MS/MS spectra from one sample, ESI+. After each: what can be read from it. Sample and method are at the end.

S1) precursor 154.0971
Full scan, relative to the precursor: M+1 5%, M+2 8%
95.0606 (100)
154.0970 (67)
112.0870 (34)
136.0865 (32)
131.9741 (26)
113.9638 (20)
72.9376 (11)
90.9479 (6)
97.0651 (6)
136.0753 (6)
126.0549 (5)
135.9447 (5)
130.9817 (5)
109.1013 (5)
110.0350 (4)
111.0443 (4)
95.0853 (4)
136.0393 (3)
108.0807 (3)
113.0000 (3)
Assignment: Tentatively N-Acetylhistamine, CC(=O)NCCc1c[nH]cn1 or a related isomer (C7H11N3O, [M+H]+). A better scan would help confirm this. tR 119 s. Energy setting: 30.
Peaks: 154.0970: C7H12N3O+ precursor; 136.0865: C7H10N3+ loss of H2O; 112.0870: C5H10N3+ loss of C2H2O; 110.0350: C4H4N3O+ loss of C3H8; 95.0606: C5H7N2+ loss of C2H5NO
Structure candidates for C7H11N3O [M+H]+, most likely first: N-Acetylhistamine, CC(=O)NCCc1c[nH]cn1 0.23; other 0.77

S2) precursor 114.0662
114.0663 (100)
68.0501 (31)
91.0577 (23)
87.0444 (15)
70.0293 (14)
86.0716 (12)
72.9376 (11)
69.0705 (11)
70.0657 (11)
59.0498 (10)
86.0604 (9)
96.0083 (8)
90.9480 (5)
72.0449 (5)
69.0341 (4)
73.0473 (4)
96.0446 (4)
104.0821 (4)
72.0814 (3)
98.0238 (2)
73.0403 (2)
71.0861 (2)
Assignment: Ion formula probably C4H8N3O+. The call may need more than this one scan. The spectrum may be mixed. tR 119 s. Energy setting: 30.

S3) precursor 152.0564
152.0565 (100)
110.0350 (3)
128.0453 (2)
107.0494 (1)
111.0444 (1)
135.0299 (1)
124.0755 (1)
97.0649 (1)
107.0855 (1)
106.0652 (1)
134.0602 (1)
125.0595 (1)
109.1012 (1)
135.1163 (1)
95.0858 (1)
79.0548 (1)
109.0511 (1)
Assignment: Composition C5H6N5O+; not identified further. tR 122 s. Energy setting: 30.

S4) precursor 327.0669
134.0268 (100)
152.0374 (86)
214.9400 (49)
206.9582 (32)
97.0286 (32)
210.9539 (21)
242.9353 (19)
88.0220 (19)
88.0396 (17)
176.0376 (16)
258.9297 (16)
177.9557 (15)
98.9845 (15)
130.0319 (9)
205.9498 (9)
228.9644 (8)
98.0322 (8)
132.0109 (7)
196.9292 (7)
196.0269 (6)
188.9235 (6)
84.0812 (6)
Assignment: Ion formula probably C10H19N2O6S2+. A better scan would help confirm this. tR 117 s. Energy setting: 30.
Peaks: 196.0269: C5H10NO5S+; 176.0376: C6H10NO3S+; 152.0374: C4H10NO3S+; 134.0268: C4H8NO2S+; 132.0109: C4H6NO2S+; 130.0319: C5H8NOS+; 97.0286: C5H5O2+; 88.0396: C3H6NO2+; 88.0220: C3H6NS+; 84.0812: C5H10N+

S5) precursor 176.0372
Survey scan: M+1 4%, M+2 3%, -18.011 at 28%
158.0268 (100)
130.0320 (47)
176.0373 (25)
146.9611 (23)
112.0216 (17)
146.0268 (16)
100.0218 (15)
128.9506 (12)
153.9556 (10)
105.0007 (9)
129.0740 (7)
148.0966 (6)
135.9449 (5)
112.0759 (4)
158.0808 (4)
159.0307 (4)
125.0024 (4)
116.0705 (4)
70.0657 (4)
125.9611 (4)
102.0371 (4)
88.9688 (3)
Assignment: Ion formula probably C6H10NO3S+. tR 118 s. Energy setting: 30.
Peaks: 176.0373: C6H10NO3S+ precursor; 158.0268: C6H8NO2S+ loss of H2O; 146.0268: C5H8NO2S+ loss of CH2O; 130.0320: C5H8NOS+ loss of CH2O2; 112.0759: C6H10NO+ loss of O2S; 112.0216: C5H6NS+ loss of CH2O2 + H2O; 105.0007: C3H5O2S+ loss of C3H5NO; 100.0218: C4H6NS+ loss of C2H4O3
Structure candidates for C6H9NO3S [M+H]+, most likely first: O=C(O)C1CSC(CCO)=N1 0.22; other 0.78

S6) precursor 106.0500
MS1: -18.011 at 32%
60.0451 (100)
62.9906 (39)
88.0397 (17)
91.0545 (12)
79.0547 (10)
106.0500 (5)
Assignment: Likely SERINE, NC(CO)C(=O)O or a close isomer (C3H7NO3, [M+H]+). Likely class: Carboxylic acids and derivatives. tR 122 s. Energy setting: 30.
Peaks: 106.0500: C3H8NO3+ precursor; 88.0397: C3H6NO2+ loss of H2O; 60.0451: C2H6NO+ loss of CH2O2
Structure candidates for C3H7NO3 [M+H]+, most likely first: SERINE, NC(CO)C(=O)O 0.40; other 0.60

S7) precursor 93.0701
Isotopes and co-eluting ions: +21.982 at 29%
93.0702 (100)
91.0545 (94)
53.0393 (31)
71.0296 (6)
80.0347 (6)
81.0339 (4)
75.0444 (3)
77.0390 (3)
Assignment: Composition C7H9+; not identified further. tR 119 s. Energy setting: 30.

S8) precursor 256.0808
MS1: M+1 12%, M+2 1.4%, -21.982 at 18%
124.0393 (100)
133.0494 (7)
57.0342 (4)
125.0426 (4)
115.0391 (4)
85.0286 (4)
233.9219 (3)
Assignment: [M]+ of C11H14NO6, probably ribosylnicotinic acid, O=C([O-])c1ccc[n+](C2OC(CO)C(O)C2O)c1. Likely class: Organooxygen compounds. tR 119 s. Energy setting: 30.
Peaks: 133.0494: C5H9O4+ (piece *C1OC(CO)C(O)C1O); 124.0393: C6H6NO2+ (piece *[n+]1cccc(C(=O)[O-])c1); 115.0391: C5H7O3+; 57.0342: C3H5O+
Structure candidates for C11H13NO6 [M]+, most likely first: ribosylnicotinic acid, O=C([O-])c1ccc[n+](C2OC(CO)C(O)C2O)c1 0.82; other 0.18

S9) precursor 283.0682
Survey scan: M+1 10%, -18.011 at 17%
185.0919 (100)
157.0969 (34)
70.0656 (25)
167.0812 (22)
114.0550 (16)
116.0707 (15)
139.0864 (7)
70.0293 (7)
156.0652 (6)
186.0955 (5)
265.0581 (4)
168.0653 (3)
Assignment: Likely NC(COP(=O)(O)O)C(=O)N1CCCC1C(=O)O or a close isomer (C8H15N2O7P, [M+H]+). Likely class: Carboxylic acids and derivatives. tR 118 s. Energy setting: 30.
Peaks: 185.0919: C8H13N2O3+ loss of H3PO4; 157.0969: C7H13N2O2+; 156.0652: C7H10NO3+; 139.0864: C7H11N2O+; 116.0707: C5H10NO2+; 114.0550: C5H8NO2+; 70.0656: C4H8N+; 70.0293: C3H4NO+
Structure candidates for C8H15N2O7P [M+H]+, most likely first: NC(COP(=O)(O)O)C(=O)N1CCCC1C(=O)O 0.74; other 0.26

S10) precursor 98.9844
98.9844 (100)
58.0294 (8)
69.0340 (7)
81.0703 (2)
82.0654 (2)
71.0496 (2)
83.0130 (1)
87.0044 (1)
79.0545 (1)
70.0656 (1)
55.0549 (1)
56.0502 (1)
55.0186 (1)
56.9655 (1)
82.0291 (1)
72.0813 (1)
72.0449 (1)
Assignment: No formula scored well. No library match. tR 118 s. Energy setting: 30.

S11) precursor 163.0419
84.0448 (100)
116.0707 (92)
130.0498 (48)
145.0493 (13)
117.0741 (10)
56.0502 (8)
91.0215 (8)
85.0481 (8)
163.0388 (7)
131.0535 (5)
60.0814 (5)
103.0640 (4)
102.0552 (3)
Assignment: Low-mass fragments fit 84.0448 C4H6NO+. Possible markers: 84.0448 (glutamate or glutamine fragment). No formula scored well. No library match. The spectrum may be mixed. tR 120 s. Energy setting: 30.

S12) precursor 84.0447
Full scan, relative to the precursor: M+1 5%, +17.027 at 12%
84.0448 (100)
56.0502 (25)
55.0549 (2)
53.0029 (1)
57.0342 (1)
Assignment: Neutral losses: CO to 56.0502. Low-mass fragments fit 56.0502 C3H6N+. Ranked ion formulas (unconfirmed): C4H6NO+, score 0.26. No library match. tR 120 s. Energy setting: 30.

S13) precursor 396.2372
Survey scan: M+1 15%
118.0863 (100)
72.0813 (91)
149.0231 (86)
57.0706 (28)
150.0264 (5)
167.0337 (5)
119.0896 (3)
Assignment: Ranked ion formulas (unconfirmed): C21H34NO6+, score 0.89. Under C21H34NO6+: assigned ions: 167.0337 C8H7O4+, 149.0231 C8H5O3+, 118.0863 C5H12NO2+, 72.0813 C4H10N+, 57.0706 C4H9+. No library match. tR 121 s. Energy setting: 30.

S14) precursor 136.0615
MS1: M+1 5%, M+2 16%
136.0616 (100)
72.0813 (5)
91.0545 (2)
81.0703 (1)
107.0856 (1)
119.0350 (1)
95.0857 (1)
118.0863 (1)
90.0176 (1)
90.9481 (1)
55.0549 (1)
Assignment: Ion formula probably C5H6N5+. A better scan would help confirm this. tR 121 s. Energy setting: 30.

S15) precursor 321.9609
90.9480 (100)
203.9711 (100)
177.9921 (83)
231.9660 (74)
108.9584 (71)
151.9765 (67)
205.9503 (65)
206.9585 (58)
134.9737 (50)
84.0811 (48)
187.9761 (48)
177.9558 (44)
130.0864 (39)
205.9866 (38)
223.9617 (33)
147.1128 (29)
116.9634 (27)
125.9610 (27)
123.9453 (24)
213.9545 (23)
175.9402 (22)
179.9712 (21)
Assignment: Likely inorganic or metal-containing ion. tR 118 s. Energy setting: 30.

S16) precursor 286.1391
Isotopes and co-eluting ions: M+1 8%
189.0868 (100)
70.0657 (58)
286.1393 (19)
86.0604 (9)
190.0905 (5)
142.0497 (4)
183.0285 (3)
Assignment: Likely O=C(O)CNC(=O)C1CC(O)CN1C(=O)C1CCCN1 or a close isomer (C12H19N3O5, [M+H]+). Likely class: Carboxylic acids and derivatives. tR 122 s. Energy setting: 30.
Peaks: 286.1393: C12H20N3O5+ precursor; 189.0868: C7H13N2O4+ loss of C5H7NO; 142.0497: C6H8NO3+; 86.0604: C4H8NO+; 70.0657: C4H8N+
Structure candidates for C12H19N3O5 [M+H]+, most likely first: O=C(O)CNC(=O)C1CC(O)CN1C(=O)C1CCCN1 0.71; other 0.29

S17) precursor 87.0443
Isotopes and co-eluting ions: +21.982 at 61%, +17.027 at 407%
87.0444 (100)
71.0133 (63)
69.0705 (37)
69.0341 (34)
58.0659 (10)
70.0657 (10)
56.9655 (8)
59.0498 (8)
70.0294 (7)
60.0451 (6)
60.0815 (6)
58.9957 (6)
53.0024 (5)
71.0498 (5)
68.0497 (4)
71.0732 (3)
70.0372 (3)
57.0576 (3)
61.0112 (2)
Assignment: Neutral losses: H2O to 69.0341, CO to 59.0498. Low-mass fragments fit 71.0498 C4H7O+, 71.0133 C3H3O2+, 69.0341 C4H5O+, 59.0498 C3H7O+. No formula scored well. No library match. tR 117 s. Energy setting: 30.

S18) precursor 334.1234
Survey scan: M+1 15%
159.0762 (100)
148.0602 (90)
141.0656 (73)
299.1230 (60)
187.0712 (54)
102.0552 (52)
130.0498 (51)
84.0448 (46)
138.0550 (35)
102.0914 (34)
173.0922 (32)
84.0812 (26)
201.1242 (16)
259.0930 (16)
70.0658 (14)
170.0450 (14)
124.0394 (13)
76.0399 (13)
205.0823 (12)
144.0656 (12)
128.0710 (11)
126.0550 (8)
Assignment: Ion formula probably C12H20N3O8+. tR 118 s. Energy setting: 30.
Peaks: 259.0930: C10H15N2O6+ loss of C2H5NO2; 205.0823: C7H13N2O5+; 201.1242: C9H17N2O3+; 187.0712: C7H11N2O4+; 173.0922: C7H13N2O3+; 170.0450: C7H8NO4+; 159.0762: C6H11N2O3+; 148.0602: C5H10NO4+; 144.0656: C6H10NO3+; 141.0656: C6H9N2O2+; 138.0550: C7H8NO2+; 130.0498: C5H8NO3+; 128.0710: C6H10NO2+; 126.0550: C6H8NO2+; 124.0394: C6H6NO2+; 102.0914: C5H12NO+; 102.0552: C4H8NO2+; 84.0812: C5H10N+; 84.0448: C4H6NO+; 76.0399: C2H6NO2+; 70.0658: C4H8N+
Structure candidates for C12H19N3O8 [M+H]+, most likely first: Gly-Glu-Glu, NCC(=O)NC(CCC(=O)O)C(=O)NC(CCC(=O)O)C(=O)O 0.10; Glu-Gly-Glu, NC(CCC(=O)O)C(=O)NCC(=O)NC(CCC(=O)O)C(=O)O 0.09; Ala-Asp-Glu, CC(N)C(=O)NC(CC(=O)O)C(=O)NC(CCC(=O)O)C(=O)O 0.06; NC(CCC(=O)NCC(=O)NC(CCC(=O)O)C(=O)O)C(=O)O (in silico) 0.04; other 0.71

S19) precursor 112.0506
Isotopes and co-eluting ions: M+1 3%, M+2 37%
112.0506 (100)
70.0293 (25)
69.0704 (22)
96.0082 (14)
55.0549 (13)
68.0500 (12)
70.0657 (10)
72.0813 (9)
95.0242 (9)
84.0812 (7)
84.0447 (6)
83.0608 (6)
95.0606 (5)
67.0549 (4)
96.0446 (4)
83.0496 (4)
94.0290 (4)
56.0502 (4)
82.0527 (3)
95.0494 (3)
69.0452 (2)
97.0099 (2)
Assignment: Composition C4H6N3O+; not identified further. A better scan would help confirm this. tR 121 s. Energy setting: 30.

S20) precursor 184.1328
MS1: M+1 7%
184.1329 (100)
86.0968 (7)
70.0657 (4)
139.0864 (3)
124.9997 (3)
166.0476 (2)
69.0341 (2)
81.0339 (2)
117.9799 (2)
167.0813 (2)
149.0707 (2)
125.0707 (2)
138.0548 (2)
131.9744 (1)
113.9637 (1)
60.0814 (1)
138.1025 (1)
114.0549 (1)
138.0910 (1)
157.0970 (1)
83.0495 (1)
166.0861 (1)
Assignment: Composition C10H18NO2+; not identified further. tR 121 s. Energy setting: 30.

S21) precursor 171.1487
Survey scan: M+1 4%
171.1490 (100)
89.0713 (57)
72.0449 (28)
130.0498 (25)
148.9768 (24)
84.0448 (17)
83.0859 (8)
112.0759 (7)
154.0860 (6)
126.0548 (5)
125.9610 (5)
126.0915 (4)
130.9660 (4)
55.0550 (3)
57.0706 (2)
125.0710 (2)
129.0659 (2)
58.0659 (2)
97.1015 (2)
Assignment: Ion formula probably C9H19N2O+. tR 121 s. Energy setting: 30.
Peaks: 171.1490: C9H19N2O+ precursor; 126.0915: C7H12NO+ loss of C2H7N; 112.0759: C6H10NO+ loss of C3H9N; 89.0713: C3H9N2O+ loss of C6H10; 84.0448: C4H6NO+ loss of C5H13N; 83.0859: C6H11+ loss of C3H8N2O; 72.0449: C3H6NO+ loss of C6H13N; 55.0550: C4H7+
Structure candidates for C9H18N2O [M+H]+, most likely first: 3-Cyclohexyl-1,1-dimethylurea, CN(C)C(=O)NC1CCCCC1 0.39; other 0.61

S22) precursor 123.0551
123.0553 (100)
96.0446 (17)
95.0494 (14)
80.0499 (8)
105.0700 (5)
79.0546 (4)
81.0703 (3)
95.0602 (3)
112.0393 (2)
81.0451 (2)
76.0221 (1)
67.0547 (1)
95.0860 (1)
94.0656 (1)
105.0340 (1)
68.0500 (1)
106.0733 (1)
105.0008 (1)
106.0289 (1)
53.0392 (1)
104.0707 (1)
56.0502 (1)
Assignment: Tentatively Nicotinamide, NC(=O)c1cccnc1 (C6H6N2O, [M+H]+). Likely class: Pyridines and derivatives. tR 122 s. Energy setting: 30.
Peaks: 123.0553: C6H7N2O+ precursor; 106.0289: C6H4NO+ loss of NH3; 96.0446: C5H6NO+ loss of HCN; 95.0602: C5H7N2+ loss of CO; 81.0451: C4H5N2+ loss of C2H2O; 80.0499: C5H6N+ loss of HNCO; 68.0500: C4H6N+ loss of C2HNO; 67.0547: C5H7+ loss of CN2O; 56.0502: C3H6N+ loss of C3HNO; 53.0392: C4H5+ loss of C2H2N2O
Structure candidates for C6H6N2O [M+H]+, most likely first: Nicotinamide, NC(=O)c1cccnc1 0.65; other 0.35

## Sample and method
Organism or sample type: Mus musculus
MS platform: Thermo Q Exactive Orbitrap
Study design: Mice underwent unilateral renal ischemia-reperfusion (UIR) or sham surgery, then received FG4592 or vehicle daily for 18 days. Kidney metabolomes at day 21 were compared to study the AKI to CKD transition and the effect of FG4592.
Strain: C57BL/6
Treatment: unilateral ischemia-reperfusion (UIR)
Material: kidney
Time: day 21 after surgery
Method: positive mode
Title: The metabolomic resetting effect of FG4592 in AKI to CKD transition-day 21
